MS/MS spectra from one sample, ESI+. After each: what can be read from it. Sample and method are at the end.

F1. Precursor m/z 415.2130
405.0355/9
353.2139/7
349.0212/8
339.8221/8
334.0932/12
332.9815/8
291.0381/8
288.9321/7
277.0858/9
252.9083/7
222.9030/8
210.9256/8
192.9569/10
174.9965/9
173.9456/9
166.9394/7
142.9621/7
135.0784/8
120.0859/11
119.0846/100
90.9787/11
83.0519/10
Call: The ion is C24H31O6+. A better scan would help confirm this. Confidence 0.95. tR 328 s.
Fragment ions: m/z 119.0846 C9H11+

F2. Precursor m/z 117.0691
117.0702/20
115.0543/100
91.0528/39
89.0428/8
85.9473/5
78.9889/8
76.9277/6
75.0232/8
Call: The ion is C9H9+. tR 223 s.

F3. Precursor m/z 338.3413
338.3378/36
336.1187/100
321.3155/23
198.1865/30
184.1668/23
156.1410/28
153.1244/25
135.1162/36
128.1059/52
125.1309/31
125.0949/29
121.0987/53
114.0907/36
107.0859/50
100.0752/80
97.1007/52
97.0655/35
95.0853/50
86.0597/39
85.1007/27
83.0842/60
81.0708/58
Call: The ion is C22H44NO+. tR 358 s.

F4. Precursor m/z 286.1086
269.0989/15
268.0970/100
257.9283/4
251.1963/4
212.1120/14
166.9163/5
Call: Tentative composition C16H16NO4+. A better scan would help confirm this. Confidence 0.70. tR 281 s.
Candidates for C16H15NO4 [M+H]+, with the chance of each: Coumarin 343, O=C(O)c1cc2cc3c4c(c2oc1=O)CCCN4CCC3: 29% | not listed: 71%
Fragment ions: m/z 268.0970 C16H14NO3+

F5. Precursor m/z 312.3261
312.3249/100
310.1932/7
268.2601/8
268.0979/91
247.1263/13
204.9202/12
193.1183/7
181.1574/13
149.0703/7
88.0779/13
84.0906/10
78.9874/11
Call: Tentative composition C20H42NO+. A better scan would help confirm this. Some main peaks are unassigned, so the spectrum may be mixed. tR 387 s.

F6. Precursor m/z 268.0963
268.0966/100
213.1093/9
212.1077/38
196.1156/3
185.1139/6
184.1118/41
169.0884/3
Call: The ion is C16H14NO3+. Class: Coumarins and derivatives. A better scan would help confirm this. Confidence 0.91. tR 286 s.
Candidates, with the chance of each: Coumarin 343, O=C(O)c1cc2cc3c4c(c2oc1=O)CCCN4CCC3 as [M+H-H2O]+: 30% | Cc1cc2oc(=O)ccc2c2c3c([nH]c12)C(=O)CCC3 as [M+H]+: 4% | 8,9,10,11-tetrahydro-7H-pyrano[3,2-a]acridine-3,12-dione, O=c1ccc2c(ccc3[nH]c4c(c(=O)c32)CCCC4)o1 as [M+H]+: 3% | not listed: 63%
Fragment ions: m/z 268.0966 C16H14NO3+ precursor | m/z 212.1077 C14H14NO+ | m/z 184.1118 C13H14N+

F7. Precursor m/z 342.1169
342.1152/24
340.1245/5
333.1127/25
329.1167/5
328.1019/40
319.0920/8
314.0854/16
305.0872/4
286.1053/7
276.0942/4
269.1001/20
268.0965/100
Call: Mass differences fit C2H4 to 314.0854. Formula candidates: C19H20NO3S+, score 0.19. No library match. tR 318 s.

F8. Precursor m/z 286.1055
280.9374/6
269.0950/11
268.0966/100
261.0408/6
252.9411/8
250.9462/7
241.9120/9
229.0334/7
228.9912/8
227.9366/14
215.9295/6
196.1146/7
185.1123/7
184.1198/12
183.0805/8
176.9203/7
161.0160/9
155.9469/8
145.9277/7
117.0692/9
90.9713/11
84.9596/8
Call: Tentative composition C16H16NO4+. A better scan would help confirm this. Confidence 0.65. tR 280 s.
Candidates for C16H15NO4 [M+H]+, with the chance of each: Coumarin 343, O=C(O)c1cc2cc3c4c(c2oc1=O)CCCN4CCC3: 29% | not listed: 71%
Fragment ions: m/z 268.0966 C16H14NO3+ | m/z 183.0805 C13H11O+ | m/z 117.0692 C9H9+

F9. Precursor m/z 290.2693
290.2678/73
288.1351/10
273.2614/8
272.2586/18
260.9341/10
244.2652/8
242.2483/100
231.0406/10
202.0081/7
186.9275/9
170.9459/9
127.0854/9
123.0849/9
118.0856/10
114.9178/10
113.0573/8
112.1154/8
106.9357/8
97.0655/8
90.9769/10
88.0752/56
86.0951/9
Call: Ion C16H36NO3+, likely [M+H]+ of C16H35NO3; structure open. Confidence 0.71. tR 264 s.
Fragment ions: m/z 290.2678 C16H36NO3+ precursor | m/z 272.2586 C16H34NO2+ | m/z 242.2483 C15H32NO+ | m/z 118.0856 C5H12NO2+ | m/z 97.0655 C6H9O+ | m/z 88.0752 C4H10NO+

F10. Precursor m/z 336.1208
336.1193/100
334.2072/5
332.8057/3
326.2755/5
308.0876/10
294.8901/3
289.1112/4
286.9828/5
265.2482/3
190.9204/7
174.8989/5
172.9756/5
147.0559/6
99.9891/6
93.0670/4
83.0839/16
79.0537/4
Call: Tentative composition C18H19NNaO4+. A better scan would help confirm this. tR 314 s.

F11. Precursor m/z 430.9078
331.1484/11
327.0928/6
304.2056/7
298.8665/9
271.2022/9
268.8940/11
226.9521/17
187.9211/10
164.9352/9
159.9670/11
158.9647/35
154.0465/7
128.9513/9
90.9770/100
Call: Likely inorganic or metal-containing ion. Confidence 0.80. tR 372 s.

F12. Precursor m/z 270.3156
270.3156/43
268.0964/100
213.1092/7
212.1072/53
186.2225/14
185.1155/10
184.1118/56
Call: The ion is C18H40N+. A better scan would help confirm this. Some main peaks are unassigned, so the spectrum may be mixed. tR 321 s.

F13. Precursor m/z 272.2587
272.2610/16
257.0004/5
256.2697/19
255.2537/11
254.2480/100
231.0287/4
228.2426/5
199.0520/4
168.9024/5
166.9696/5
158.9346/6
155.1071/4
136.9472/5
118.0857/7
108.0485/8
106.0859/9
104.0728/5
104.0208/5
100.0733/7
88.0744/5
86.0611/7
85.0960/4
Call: Ion C16H34NO2+, likely [M+H]+ of C16H33NO2; structure open. Confidence 0.78. tR 269 s.
Candidates for C16H33NO2 [M+H]+, with the chance of each: 3-dehydrohexadecasphinganine, CCCCCCCCCCCCCC(=O)C(N)CO: 5% | not listed: 95%
Fragment ions: m/z 272.2610 C16H34NO2+ precursor | m/z 254.2480 C16H32NO+ | m/z 118.0857 C5H12NO2+ | m/z 106.0859 C4H12NO2+

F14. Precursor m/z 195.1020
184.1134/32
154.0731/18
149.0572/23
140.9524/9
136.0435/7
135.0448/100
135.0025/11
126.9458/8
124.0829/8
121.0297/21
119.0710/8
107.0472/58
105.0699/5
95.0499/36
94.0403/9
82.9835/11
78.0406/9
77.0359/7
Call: The ion is C11H15O3+. A better scan would help confirm this. tR 325 s.

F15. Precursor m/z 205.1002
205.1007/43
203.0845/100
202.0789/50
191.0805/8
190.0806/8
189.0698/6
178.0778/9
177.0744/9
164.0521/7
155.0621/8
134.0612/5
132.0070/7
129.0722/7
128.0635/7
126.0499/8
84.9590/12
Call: The ion is C16H13+. A better scan would help confirm this. tR 225 s.

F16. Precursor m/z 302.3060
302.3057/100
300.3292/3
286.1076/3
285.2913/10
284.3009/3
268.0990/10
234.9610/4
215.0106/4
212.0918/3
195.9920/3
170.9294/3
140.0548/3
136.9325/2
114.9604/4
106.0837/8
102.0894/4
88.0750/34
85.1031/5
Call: The ion is C18H40NO2+. tR 301 s.

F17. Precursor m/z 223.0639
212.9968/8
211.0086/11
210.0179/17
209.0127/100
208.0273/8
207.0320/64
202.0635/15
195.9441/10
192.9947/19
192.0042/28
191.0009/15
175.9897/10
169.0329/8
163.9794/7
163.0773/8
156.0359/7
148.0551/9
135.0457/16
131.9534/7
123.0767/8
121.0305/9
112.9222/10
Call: Tentative composition C9H19S3+. A better scan would help confirm this. Some main peaks are unassigned, so the spectrum may be mixed. tR 268 s.

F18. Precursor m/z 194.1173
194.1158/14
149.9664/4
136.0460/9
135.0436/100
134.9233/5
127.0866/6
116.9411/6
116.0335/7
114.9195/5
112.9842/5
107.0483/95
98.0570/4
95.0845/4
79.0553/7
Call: The ion is C11H16NO2+. A better scan would help confirm this. Confidence 0.97. tR 335 s.
Fragment ions: m/z 194.1158 C11H16NO2+ precursor | m/z 135.0436 C8H7O2+ | m/z 107.0483 C7H7O+ | m/z 95.0845 C7H11+

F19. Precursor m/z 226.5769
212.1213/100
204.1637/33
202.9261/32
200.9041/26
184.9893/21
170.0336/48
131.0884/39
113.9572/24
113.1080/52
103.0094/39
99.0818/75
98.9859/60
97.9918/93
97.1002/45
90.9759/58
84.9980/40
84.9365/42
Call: Formula: undetermined. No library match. tR 324 s.

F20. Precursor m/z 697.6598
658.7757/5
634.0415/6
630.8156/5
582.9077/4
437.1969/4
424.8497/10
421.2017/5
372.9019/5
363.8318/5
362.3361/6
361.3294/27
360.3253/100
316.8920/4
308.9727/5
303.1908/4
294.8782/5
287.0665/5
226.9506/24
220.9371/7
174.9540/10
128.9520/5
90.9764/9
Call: The ion is C44H86N2NaO2+. A better scan would help confirm this. Confidence 0.94. tR 371 s.

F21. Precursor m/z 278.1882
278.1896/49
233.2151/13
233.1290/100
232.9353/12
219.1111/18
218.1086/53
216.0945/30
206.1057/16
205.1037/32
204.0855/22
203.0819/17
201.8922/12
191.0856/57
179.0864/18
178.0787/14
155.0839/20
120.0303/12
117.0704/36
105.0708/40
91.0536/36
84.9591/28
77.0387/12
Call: Low-mass fragments fit 117.0704 C9H9+, 91.0536 C7H7+, 77.0387 C6H5+. Commonly read as 91.0536 (benzyl or tropylium), though other structures fit. Formula: undetermined. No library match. tR 221 s.

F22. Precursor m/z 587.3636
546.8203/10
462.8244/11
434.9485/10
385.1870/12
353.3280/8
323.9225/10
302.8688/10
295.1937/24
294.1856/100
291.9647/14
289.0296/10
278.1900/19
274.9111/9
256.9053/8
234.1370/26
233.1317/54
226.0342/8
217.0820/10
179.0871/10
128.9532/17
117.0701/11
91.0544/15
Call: [2M+H]+ of C20H23NO, probably Amitriptylinoxide, C[N+](C)([O-])CCC=C1c2ccccc2CCc2ccccc21. Class: Dibenzocycloheptenes. Another ion of the same compound would help confirm this. Confidence 0.71. tR 229 s.
Fragment ions: m/z 295.1937 C20H25NO+• | m/z 294.1856 C20H24NO+ | m/z 278.1900 C20H24N+ | m/z 233.1317 C18H17+ | m/z 117.0701 C9H9+ | m/z 91.0544 C7H7+ benzyl/tropylium

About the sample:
Acquired on: maXis
Run type: pooled QC
Method: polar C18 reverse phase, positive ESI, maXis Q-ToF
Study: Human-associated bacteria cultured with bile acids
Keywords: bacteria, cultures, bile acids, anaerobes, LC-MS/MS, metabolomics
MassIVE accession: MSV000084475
